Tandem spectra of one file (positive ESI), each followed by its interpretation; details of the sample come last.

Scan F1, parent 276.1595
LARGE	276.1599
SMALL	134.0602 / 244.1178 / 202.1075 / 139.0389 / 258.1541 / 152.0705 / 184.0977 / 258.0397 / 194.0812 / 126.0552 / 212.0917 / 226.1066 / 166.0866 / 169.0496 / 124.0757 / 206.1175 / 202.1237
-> Low-mass fragments fit 166.0866 C9H12NO2+, 152.0705 C8H10NO2+, 139.0389 C7H7O3+, 126.0552 C6H8NO2+, 124.0757 C7H10NO+. No confident formula. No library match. It comes off at 173 s.

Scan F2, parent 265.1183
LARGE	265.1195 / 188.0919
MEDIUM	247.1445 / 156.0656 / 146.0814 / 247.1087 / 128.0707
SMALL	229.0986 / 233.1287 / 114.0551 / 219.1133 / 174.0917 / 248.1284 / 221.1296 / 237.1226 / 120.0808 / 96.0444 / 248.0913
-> Low-mass fragments fit 156.0656 C7H10NO3+, 146.0814 C6H12NO3+, 128.0707 C6H10NO2+, 120.0808 C8H10N+, 114.0551 C5H8NO2+, 96.0444 C5H6NO+. No confident formula. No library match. It comes off at 173 s.

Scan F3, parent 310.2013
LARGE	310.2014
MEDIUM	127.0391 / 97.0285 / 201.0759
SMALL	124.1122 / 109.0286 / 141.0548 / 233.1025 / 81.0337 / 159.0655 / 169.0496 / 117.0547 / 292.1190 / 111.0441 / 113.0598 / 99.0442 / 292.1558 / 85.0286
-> Low-mass fragments fit 169.0496 C8H9O4+, 159.0655 C7H11O4+, 141.0548 C7H9O3+, 127.0391 C6H7O3+, 124.1122 C8H14N+, 117.0547 C5H9O3+, 113.0598 C6H9O2+, 111.0441 C6H7O2+, 109.0286 C6H5O2+, 99.0442 C5H7O2+, 97.0285 C5H5O2+, 85.0286 C4H5O2+, 81.0337 C5H5O+. No confident formula. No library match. It comes off at 174 s.

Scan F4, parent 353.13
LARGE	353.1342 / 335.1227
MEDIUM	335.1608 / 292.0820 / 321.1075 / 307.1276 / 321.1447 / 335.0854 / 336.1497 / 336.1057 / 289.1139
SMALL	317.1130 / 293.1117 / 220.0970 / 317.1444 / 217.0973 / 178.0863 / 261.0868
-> Probably not a sample metabolite as such: calcium adduct ion, CaC11H27N3O5S+. It comes off at 175 s.

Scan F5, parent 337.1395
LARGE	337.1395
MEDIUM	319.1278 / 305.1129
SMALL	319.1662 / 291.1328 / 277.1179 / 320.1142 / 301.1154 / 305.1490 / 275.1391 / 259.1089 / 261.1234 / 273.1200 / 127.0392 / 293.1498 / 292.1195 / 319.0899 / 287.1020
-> Low-mass fragments fit 127.0392 C6H7O3+. No confident formula. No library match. It comes off at 175 s.

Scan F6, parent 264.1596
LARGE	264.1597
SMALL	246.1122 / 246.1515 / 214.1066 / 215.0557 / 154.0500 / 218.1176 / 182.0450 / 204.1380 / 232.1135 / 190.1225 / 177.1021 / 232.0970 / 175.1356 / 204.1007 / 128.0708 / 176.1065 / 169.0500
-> Low-mass fragments fit 154.0500 C7H8NO3+, 128.0708 C6H10NO2+. No confident formula. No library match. It comes off at 176 s.

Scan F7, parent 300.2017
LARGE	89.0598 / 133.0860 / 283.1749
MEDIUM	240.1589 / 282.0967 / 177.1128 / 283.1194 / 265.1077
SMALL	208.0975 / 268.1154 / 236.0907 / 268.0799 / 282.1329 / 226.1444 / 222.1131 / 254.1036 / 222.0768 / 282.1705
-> Low-mass fragments fit 89.0598 C4H9O2+. Commonly read as 89.0598 (polyethylene glycol unit), though other structures fit. No confident formula. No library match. It comes off at 177 s.

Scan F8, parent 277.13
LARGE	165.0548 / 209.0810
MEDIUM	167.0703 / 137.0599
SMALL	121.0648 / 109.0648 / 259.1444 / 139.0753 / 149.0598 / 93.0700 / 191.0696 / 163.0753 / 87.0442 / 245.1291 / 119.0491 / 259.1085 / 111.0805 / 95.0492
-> Low-mass fragments fit 121.0648 C8H9O+, 109.0648 C7H9O+, 93.0700 C7H9+, 87.0442 C4H7O2+. No confident formula. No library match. It comes off at 177 s.

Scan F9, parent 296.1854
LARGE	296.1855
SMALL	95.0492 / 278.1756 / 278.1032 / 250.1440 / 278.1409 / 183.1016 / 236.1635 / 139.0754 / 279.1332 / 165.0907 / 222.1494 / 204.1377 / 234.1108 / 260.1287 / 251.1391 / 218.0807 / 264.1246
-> Low-mass fragments fit 95.0492 C6H7O+. No confident formula. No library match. It comes off at 178 s.

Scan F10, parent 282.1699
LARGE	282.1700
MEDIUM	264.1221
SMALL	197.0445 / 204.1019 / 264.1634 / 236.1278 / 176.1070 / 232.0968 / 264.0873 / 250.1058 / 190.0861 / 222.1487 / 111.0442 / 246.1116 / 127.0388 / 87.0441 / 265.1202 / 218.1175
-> Low-mass fragments fit 127.0388 C6H7O3+, 111.0442 C6H7O2+, 87.0441 C4H7O2+. No confident formula. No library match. It comes off at 180 s.

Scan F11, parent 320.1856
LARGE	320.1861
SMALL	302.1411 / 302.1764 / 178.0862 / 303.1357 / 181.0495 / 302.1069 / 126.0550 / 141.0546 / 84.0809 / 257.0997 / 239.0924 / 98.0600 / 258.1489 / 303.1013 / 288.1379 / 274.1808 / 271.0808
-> Low-mass fragments fit 141.0546 C7H9O3+, 126.0550 C6H8NO2+, 98.0600 C5H8NO+, 84.0809 C5H10N+. Commonly read as 84.0809 (lysine or pipecolate immonium), though other structures fit. No confident formula. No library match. It comes off at 181 s.

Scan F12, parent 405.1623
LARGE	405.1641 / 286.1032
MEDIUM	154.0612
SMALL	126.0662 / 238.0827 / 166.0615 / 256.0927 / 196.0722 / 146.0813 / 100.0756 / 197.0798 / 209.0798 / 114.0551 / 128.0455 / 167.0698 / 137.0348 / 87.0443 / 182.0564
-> Low-mass fragments fit 154.0612 C6H8N3O2+, 146.0813 C6H12NO3+, 126.0662 C5H8N3O+, 100.0756 C5H10NO+. No confident formula. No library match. It comes off at 181 s.

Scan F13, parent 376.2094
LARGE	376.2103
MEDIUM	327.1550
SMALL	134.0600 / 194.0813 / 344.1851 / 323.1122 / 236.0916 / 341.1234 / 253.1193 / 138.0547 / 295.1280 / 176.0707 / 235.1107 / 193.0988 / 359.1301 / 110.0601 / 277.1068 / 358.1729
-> Low-mass fragments fit 138.0547 C7H8NO2+, 110.0601 C6H8NO+. No confident formula. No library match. It comes off at 181 s.

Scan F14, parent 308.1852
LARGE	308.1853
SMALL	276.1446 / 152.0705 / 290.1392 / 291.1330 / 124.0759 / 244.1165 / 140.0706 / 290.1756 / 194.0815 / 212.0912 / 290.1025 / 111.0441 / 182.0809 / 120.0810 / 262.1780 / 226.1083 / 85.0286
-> Low-mass fragments fit 152.0705 C8H10NO2+, 140.0706 C7H10NO2+, 124.0759 C7H10NO+, 120.0810 C8H10N+, 111.0441 C6H7O2+, 85.0286 C4H5O2+. Commonly read as 120.0810 (phenylalanine immonium), though other structures fit. No confident formula. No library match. It comes off at 182 s.

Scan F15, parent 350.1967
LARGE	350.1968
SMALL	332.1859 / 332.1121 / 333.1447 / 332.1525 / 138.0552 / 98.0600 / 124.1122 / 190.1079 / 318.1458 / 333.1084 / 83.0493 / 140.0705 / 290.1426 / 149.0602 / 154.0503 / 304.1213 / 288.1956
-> Low-mass fragments fit 154.0503 C7H8NO3+, 140.0705 C7H10NO2+, 138.0552 C7H8NO2+, 124.1122 C8H14N+, 98.0600 C5H8NO+, 83.0493 C5H7O+. No confident formula. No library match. It comes off at 182 s.

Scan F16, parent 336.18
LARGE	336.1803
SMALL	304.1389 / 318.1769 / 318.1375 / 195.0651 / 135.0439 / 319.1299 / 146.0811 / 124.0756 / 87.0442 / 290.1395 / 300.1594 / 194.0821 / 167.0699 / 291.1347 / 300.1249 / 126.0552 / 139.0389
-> Low-mass fragments fit 146.0811 C6H12NO3+, 139.0389 C7H7O3+, 126.0552 C6H8NO2+, 124.0756 C7H10NO+, 87.0442 C4H7O2+. No confident formula. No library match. It comes off at 183 s.

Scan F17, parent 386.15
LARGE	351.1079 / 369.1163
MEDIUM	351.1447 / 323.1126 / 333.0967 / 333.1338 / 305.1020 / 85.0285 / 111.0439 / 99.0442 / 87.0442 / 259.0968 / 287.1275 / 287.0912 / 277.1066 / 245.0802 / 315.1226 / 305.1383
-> Probably not a sample metabolite as such: calcium adduct ion, CaC16H28NO7+. It comes off at 183 s.

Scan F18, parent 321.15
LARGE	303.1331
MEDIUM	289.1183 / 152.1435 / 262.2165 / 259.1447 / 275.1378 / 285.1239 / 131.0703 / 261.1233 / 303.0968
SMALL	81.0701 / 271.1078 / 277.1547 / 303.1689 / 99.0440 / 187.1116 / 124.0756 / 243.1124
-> Low-mass fragments fit 131.0703 C6H11O3+, 99.0440 C5H7O2+, 81.0701 C6H9+. No confident formula. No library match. It comes off at 184 s.

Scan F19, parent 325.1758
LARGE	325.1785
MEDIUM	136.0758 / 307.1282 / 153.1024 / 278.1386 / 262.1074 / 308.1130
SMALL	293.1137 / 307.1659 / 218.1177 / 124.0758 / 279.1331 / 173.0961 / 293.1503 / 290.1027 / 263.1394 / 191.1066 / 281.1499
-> Low-mass fragments fit 153.1024 C8H13N2O+, 136.0758 C8H10NO+, 124.0758 C7H10NO+. Commonly read as 136.0758 (tyrosine immonium), though other structures fit. No confident formula. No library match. It comes off at 184 s.

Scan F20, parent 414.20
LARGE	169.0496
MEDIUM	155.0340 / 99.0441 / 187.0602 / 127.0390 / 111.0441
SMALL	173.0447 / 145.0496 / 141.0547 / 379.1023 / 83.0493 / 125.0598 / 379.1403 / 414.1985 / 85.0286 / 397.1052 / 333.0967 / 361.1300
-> Low-mass fragments fit 173.0447 C7H9O5+, 169.0496 C8H9O4+, 155.0340 C7H7O4+, 145.0496 C6H9O4+, 141.0547 C7H9O3+, 127.0390 C6H7O3+, 125.0598 C7H9O2+, 111.0441 C6H7O2+, 99.0441 C5H7O2+, 85.0286 C4H5O2+, 83.0493 C5H7O+. No confident formula. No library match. It comes off at 185 s.

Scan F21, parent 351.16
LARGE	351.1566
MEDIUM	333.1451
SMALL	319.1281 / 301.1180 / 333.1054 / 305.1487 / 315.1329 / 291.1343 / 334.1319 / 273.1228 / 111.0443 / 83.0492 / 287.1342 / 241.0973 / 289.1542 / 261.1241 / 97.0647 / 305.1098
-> Probably not a sample metabolite as such: calcium adduct ion, CaC16H27N2O4+. It comes off at 187 s.

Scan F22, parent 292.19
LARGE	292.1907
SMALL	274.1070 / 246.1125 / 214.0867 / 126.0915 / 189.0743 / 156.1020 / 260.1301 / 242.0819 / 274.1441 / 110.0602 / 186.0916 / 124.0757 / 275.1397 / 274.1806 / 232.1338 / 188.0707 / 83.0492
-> Probably not a sample metabolite as such: calcium adduct ion, CaC11H30N3O3+. It comes off at 188 s.

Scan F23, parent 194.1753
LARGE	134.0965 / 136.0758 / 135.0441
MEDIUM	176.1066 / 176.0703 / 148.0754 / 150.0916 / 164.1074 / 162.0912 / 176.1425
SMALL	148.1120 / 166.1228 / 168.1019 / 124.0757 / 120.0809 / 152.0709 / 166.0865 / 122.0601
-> No confident formula. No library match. It comes off at 188 s.

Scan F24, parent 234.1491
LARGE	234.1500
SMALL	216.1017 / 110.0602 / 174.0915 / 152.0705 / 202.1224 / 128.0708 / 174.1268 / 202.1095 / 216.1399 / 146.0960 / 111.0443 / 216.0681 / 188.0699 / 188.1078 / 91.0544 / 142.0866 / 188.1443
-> Low-mass fragments fit 152.0705 C8H10NO2+, 146.0960 C10H12N+, 142.0866 C7H12NO2+, 128.0708 C6H10NO2+, 111.0443 C6H7O2+, 110.0602 C6H8NO+, 91.0544 C7H7+. Commonly read as 91.0544 (benzyl or tropylium), though other structures fit. No confident formula. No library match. It comes off at 189 s.

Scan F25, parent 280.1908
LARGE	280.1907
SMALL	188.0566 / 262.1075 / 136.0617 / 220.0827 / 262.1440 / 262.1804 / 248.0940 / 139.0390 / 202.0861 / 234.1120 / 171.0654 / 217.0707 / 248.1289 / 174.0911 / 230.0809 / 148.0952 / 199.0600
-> Low-mass fragments fit 139.0390 C7H7O3+. No confident formula. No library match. It comes off at 189 s.

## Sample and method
Source given for the study: environmental samples
Acquired on: Q Exactive
Extract: solid-phase extraction (PPL)
Material: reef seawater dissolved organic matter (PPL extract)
Setting: coral reef, Moorea
Dataset: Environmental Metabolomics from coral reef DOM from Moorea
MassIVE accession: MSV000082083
